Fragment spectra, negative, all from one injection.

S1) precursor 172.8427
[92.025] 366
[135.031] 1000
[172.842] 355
Reads as inorganic or metal-containing ion. This scan alone may not settle the call. Observed at 1.5 min. Collision energy 35.

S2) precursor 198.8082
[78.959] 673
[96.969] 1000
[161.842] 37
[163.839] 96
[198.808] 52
Reads as inorganic or metal-containing ion. The spectrum may be mixed. Observed at 1.5 min. Collision energy 35.

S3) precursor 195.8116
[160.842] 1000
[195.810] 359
Reads as inorganic or metal-containing ion. Observed at 1.5 min. Collision energy 35.

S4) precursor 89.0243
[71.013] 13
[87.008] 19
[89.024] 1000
C3H5O3-; most likely C3H6O3 as [M-H]-. No structure assigned. Observed at 1.5 min. Collision energy 35.

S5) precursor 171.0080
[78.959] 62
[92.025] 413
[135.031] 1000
The ion is C5H4ClN4O-. Observed at 1.5 min. Collision energy 35.
Peak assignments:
  92.025 C4H2N3- (loss of CH2ClNO)
  135.031 C5H3N4O- (loss of HCl)
Candidates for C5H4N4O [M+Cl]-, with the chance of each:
  Hypoxanthine, Oc1ncnc2nc[nH]c12: 30%
  other: 70%

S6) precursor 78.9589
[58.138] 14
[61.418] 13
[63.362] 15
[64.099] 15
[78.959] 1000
The ion is O3P-. May be an in-source fragment. Observed at 1.5 min. Collision energy 35.

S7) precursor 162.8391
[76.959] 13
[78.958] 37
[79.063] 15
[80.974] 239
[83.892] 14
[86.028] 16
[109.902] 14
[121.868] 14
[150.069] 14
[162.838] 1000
Reads as inorganic or metal-containing ion. Observed at 1.5 min. Collision energy 35.

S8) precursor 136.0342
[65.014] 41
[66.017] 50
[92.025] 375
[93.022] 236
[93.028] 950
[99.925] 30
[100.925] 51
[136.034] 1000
The ion is C5H3N4O-. The selected precursor is its M+1 isotope peak. Observed at 1.5 min. Collision energy 35.

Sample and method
Sample origin: Homo sapiens
Instrument: Thermo Fusion Tribrid Orbitrap
Preparation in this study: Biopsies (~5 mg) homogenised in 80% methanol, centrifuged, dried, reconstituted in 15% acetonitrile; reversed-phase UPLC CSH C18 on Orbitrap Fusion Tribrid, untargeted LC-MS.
Run details: clinical group: non-IBD control; treatment: none (non-IBD control); material: colon biopsy; chromatography: Reversed phase; ACQUITY UPLC CSH C18 (100 x 1 mm, 1.7 um); factor: Control
Project: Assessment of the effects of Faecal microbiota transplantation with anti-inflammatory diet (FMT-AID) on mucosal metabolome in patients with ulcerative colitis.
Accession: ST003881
